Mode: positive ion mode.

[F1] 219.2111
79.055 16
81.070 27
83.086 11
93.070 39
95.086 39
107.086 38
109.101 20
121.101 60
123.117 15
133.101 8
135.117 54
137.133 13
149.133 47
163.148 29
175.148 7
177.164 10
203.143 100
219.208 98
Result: Precursor loses C3H6 to 177.164, C4H8 to 163.148. The ion is C16H27+. tR 11.6 min.

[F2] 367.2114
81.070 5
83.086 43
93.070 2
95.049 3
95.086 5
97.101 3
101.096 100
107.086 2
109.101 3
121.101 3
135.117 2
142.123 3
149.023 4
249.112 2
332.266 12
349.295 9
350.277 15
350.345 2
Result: C20H31O6+; most likely C20H30O6 as [M+H]+. No structure assigned. tR 11.9 min.

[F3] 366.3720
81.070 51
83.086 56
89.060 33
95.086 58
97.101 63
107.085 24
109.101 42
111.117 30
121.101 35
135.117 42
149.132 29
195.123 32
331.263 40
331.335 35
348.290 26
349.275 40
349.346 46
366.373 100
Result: Precursor loses NH3 to 349.346, H2O + NH3 to 331.335. A weak lead: FA 24:1 amide, C24H47NO, [M+H]+. tR 12.0 min.

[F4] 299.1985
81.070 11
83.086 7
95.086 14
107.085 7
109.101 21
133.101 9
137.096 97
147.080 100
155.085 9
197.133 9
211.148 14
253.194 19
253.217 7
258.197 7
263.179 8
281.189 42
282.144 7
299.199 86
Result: Precursor loses H2O to 281.189, CH2O2 to 253.194. Ion formula probably C20H27O2+. Possibly formed in the source. tR 11.8 min.

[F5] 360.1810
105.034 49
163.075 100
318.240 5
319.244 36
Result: Likely Di(propylene glycol) dibenzoate, CC(COCC(C)OC(=O)c1ccccc1)OC(=O)c1ccccc1 or a close isomer (C20H22O5, [M+NH4]+). tR 11.7 min.
Possible structures for C20H22O5 [M+NH4]+ (probability): Di(propylene glycol) dibenzoate, CC(COCC(C)OC(=O)c1ccccc1)OC(=O)c1ccccc1 (0.30); 2-(2-benzoyloxypropoxy)propyl benzoate, CC(COC(=O)c1ccccc1)OCC(C)OC(=O)c1ccccc1 (0.14); 2-(1-benzoyloxypropan-2-yloxy)propyl benzoate, CC(COC(=O)c1ccccc1)OC(C)COC(=O)c1ccccc1 (0.06); 3-(3-benzoyloxypropoxy)propyl benzoate, O=C(OCCCOCCCOC(=O)c1ccccc1)c1ccccc1 (0.04); other (0.46)

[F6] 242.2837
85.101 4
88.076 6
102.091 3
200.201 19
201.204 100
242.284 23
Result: The ion is C16H36N+. Some main peaks are unassigned, so the spectrum may be mixed. tR 11.6 min.

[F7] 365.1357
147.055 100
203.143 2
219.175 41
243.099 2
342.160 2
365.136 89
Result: Ion formula probably C20H22NaO5+. Another ion of the same compound would help confirm this. Some main peaks are unassigned, so the spectrum may be mixed. tR 11.7 min.

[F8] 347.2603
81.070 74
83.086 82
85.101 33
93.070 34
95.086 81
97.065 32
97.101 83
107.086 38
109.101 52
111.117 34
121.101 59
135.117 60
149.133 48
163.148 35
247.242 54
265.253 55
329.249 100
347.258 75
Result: Precursor loses H2O to 329.249. By mass alone: 135.117 C10H15+, 97.101 C7H13+, 95.086 C7H11+, 83.086 C6H11+, 81.070 C6H9+. Tentative formulas, best first: C19H39O3S+ 0.44. tR 11.9 min.

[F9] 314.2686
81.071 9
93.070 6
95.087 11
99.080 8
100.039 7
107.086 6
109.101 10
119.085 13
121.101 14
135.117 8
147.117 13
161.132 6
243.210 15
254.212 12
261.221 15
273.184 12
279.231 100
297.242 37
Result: Precursor loses NH3 to 297.242, H2O + NH3 to 279.231. C18H36NO3+; most likely C18H32O3 as [M+NH4]+. No structure assigned. tR 12.1 min.

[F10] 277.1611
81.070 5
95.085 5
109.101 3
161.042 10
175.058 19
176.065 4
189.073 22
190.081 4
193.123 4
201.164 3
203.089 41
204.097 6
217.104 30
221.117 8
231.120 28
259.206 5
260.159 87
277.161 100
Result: Precursor loses C2H6O to 231.120. By mass alone: 95.085 C7H11+, 81.070 C6H9+. Tentative formulas, best first: C17H25OS+ 0.21. tR 12.1 min.

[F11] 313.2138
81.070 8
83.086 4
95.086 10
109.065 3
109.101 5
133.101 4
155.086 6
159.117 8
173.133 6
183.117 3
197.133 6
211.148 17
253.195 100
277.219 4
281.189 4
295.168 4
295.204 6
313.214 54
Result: By mass alone: 173.133 C13H17+, 159.117 C12H15+, 95.086 C7H11+, 81.070 C6H9+. Tentative formulas, best first: C19H30NaO2+ 0.09. tR 12.0 min.

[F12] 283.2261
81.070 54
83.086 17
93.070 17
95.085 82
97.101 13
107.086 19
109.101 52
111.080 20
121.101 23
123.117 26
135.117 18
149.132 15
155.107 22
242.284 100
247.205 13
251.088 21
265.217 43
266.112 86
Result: Precursor loses H2O to 265.217, 2 H2O to 247.205. By mass alone: 123.117 C9H15+, 121.101 C9H13+, 109.101 C8H13+, 95.085 C7H11+, 81.070 C6H9+. tR 11.8 min.

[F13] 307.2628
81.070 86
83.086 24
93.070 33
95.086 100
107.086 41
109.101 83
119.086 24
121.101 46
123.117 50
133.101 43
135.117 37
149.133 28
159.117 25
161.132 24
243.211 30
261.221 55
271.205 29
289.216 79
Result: Precursor loses C2H6O to 261.221. C20H35O2+; most likely C20H34O2 as [M+H]+. No structure assigned. tR 11.7 min.

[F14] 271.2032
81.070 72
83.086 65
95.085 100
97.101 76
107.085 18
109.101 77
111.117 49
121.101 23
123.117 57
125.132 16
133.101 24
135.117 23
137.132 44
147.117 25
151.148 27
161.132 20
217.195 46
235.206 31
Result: By mass alone: 109.101 C8H13+, 97.101 C7H13+, 95.085 C7H11+, 83.086 C6H11+, 81.070 C6H9+. Tentative formulas, best first: C17H28NaO+ 0.15. tR 12.1 min.

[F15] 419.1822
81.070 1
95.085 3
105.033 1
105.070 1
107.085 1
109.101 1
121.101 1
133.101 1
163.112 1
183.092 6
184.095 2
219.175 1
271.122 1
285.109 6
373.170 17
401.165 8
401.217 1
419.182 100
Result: Ion formula probably C24H28NaO5+. Another ion of the same compound would help confirm this. tR 11.9 min.
